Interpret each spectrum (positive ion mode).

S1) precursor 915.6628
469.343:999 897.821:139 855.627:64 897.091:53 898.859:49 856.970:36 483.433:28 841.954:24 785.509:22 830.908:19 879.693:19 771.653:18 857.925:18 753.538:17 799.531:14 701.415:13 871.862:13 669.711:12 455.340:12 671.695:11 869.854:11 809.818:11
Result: Tentative composition C56H92NaO8+. This scan alone may not settle the call. It comes off at 5114 s.

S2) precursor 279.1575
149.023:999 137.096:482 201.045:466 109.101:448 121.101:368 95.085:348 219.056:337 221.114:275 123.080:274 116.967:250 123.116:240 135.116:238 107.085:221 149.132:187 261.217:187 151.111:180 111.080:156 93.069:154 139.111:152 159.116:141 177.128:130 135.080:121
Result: C16H23O4+; most likely C16H22O4 as [M+H]+. No structure assigned. It comes off at 5121 s.
Candidates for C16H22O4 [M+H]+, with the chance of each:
  Dibutyl phthalate, CCCCOC(=O)c1ccccc1C(=O)OCCCC (0.20)
  Diisobutyl phthalate, CC(C)COC(=O)c1ccccc1C(=O)OCC(C)C (0.08)
  none of these (0.72)
Peak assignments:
  93.069: C7H9+
  95.085: C7H11+
  107.085: C8H11+
  109.101: C8H13+
  111.080: C7H11O+
  121.101: C9H13+
  123.080: C8H11O+
  123.116: C9H15+
  135.080: C9H11O+
  135.116: C10H15+
  137.096: C9H13O+
  139.111: C9H15O+
  149.023: C8H5O3+
  149.132: C11H17+
  151.111: C10H15O+
  159.116: C12H15+
  177.128: C12H17O+

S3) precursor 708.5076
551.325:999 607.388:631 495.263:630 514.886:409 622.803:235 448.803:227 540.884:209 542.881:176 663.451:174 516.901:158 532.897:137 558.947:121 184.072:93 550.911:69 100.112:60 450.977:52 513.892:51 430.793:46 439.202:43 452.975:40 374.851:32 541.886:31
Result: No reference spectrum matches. Ranked ion formulas (unconfirmed): C44H71NO4P+ 0.10. Mass differences fit C2H7N to 663.451. Low-mass fragments fit 100.112 C6H14N+. It comes off at 5123 s.

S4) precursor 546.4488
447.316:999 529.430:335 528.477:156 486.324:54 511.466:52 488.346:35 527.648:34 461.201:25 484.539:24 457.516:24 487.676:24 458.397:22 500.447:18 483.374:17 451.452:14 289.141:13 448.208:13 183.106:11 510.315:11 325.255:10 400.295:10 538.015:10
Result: Tentative composition C34H60NO4+. This scan alone may not settle the call. Some main peaks are unassigned, so the spectrum may be mixed. It comes off at 5125 s.

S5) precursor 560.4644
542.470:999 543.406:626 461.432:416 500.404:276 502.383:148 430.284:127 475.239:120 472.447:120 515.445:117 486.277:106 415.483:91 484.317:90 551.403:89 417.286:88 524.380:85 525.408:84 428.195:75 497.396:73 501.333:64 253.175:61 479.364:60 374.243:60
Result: Tentative composition C35H62NO4+. This scan alone may not settle the call. Some main peaks are unassigned, so the spectrum may be mixed. It comes off at 5128 s.

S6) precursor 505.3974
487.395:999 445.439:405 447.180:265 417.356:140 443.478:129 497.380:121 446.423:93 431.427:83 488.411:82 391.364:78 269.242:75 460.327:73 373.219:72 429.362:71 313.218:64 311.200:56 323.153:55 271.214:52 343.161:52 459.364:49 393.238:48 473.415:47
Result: Tentative composition C30H53N2O4+. Some main peaks are unassigned, so the spectrum may be mixed. It comes off at 5140 s.

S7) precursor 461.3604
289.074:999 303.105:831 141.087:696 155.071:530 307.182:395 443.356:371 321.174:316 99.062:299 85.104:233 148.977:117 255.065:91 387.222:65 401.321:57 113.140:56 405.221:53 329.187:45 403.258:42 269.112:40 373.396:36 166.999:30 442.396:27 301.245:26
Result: Composition C29H49O4+; not identified further. This scan alone may not settle the call. Some main peaks are unassigned, so the spectrum may be mixed. It comes off at 5140 s.

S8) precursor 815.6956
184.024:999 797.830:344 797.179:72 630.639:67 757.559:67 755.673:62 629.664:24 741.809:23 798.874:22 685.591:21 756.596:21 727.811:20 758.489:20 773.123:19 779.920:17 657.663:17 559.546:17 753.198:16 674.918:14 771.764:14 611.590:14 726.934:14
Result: Tentative composition C47H96N2O6P+. It comes off at 5143 s.

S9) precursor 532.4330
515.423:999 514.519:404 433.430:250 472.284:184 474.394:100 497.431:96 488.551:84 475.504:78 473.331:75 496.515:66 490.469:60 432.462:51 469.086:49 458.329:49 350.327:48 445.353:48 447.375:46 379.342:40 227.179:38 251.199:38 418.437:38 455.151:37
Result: Tentative composition C33H58NO4+. Some main peaks are unassigned, so the spectrum may be mixed. It comes off at 5145 s.

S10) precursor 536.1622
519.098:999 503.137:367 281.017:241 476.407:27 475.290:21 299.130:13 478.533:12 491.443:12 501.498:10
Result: Reads as siloxane background ion. This scan alone may not settle the call. It comes off at 5153 s.

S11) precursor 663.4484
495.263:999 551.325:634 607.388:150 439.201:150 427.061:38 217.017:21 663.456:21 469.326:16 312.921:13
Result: Likely Tris(2,4-di-tert-butylphenyl)phosphate, CC(C)(C)c1ccc(OP(=O)(Oc2ccc(C(C)(C)C)cc2C(C)(C)C)Oc2ccc(C(C)(C)C)cc2C(C)(C)C)c(C(C)(C)C)c1 (C42H63O4P, [M+H]+). Likely class: Organic phosphoric acids and derivatives. It comes off at 5155 s.
Candidates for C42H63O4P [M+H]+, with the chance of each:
  Tris(2,4-di-tert-butylphenyl)phosphate, CC(C)(C)c1ccc(OP(=O)(Oc2ccc(C(C)(C)C)cc2C(C)(C)C)Oc2ccc(C(C)(C)C)cc2C(C)(C)C)c(C(C)(C)C)c1 (0.80)
  tris(3,5-ditert-butylphenyl) phosphate, CC(C)(C)c1cc(OP(=O)(Oc2cc(C(C)(C)C)cc(C(C)(C)C)c2)Oc2cc(C(C)(C)C)cc(C(C)(C)C)c2)cc(C(C)(C)C)c1 (0.04)
  none of these (0.16)
Peak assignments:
  439.201: C26H32O4P+
  495.263: C30H40O4P+
  551.325: C34H48O4P+
  607.388: C38H56O4P+ (loss of C4H8)
  663.456: precursor

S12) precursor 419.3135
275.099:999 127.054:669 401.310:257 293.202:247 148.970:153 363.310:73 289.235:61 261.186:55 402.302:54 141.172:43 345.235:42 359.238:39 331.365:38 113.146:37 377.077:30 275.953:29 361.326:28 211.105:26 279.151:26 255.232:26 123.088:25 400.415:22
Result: Tentative composition C26H43O4+. Some main peaks are unassigned, so the spectrum may be mixed. It comes off at 5163 s.

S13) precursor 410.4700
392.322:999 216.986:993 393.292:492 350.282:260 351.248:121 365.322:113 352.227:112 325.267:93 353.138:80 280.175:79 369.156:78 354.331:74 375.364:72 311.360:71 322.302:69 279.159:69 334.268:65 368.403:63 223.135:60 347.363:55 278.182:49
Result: Tentative composition C28H60N+. It comes off at 5173 s.

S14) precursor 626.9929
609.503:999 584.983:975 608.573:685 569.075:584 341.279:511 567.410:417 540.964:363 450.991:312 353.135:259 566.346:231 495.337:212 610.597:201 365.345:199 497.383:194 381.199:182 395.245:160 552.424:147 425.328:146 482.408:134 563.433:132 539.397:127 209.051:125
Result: Reads as inorganic or metal-containing ion. This scan alone may not settle the call. It comes off at 5175 s.

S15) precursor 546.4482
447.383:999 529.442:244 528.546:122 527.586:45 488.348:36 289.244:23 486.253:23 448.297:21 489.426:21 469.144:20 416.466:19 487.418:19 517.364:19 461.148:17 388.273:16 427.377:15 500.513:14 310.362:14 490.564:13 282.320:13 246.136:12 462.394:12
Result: Tentative composition C34H60NO4+. This scan alone may not settle the call. It comes off at 5188 s.
Peak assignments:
  447.383: C29H51O3+ (loss of C5H9NO)

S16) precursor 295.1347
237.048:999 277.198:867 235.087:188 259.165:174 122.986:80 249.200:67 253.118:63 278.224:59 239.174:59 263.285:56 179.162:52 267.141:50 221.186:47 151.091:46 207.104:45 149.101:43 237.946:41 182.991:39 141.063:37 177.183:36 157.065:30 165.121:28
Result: Reads as siloxane background ion. This scan alone may not settle the call. It comes off at 5190 s.

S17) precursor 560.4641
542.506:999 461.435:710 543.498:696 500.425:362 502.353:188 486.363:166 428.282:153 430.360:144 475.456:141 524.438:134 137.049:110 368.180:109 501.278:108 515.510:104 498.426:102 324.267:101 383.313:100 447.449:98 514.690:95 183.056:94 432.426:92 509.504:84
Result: Tentative composition C35H62NO4+. This scan alone may not settle the call. It comes off at 5191 s.

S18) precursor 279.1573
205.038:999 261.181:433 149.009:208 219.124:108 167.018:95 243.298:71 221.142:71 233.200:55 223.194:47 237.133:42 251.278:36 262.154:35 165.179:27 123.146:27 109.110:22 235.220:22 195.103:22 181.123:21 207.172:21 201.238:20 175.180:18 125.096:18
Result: Composition C16H23O4+; not identified further. This scan alone may not settle the call. Some main peaks are unassigned, so the spectrum may be mixed. It comes off at 5192 s.

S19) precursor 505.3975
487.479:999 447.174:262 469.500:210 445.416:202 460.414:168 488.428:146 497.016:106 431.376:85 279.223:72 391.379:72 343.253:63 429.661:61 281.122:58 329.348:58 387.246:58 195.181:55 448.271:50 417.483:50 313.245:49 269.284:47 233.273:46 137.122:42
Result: Tentative composition C30H53N2O4+. This scan alone may not settle the call. Some main peaks are unassigned, so the spectrum may be mixed. It comes off at 5202 s.

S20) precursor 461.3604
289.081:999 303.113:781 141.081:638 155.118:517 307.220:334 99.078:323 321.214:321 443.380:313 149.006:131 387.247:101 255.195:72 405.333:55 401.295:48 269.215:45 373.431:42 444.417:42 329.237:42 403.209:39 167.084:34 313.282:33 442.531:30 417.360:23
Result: Composition C29H49O4+; not identified further. This scan alone may not settle the call. Some main peaks are unassigned, so the spectrum may be mixed. It comes off at 5203 s.

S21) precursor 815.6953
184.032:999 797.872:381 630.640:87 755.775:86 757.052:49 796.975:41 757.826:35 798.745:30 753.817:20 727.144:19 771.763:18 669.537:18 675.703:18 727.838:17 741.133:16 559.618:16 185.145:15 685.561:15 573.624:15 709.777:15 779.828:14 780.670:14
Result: Tentative composition C47H96N2O6P+. It comes off at 5206 s.

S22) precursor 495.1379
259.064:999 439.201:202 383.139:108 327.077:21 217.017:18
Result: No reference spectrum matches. Ranked ion formulas (unconfirmed): C23H28O10P+ 0.08. It comes off at 5212 s.

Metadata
Organism: Mus musculus
Mass spectrometer: LTQ Orbitrap Velos
Preparation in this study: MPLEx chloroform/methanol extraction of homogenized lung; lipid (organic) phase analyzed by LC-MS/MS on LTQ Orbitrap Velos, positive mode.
Treatment: mock infection (PBS)
Method: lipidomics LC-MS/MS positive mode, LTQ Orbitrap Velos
Material: lung
Time: 1 days
Dataset: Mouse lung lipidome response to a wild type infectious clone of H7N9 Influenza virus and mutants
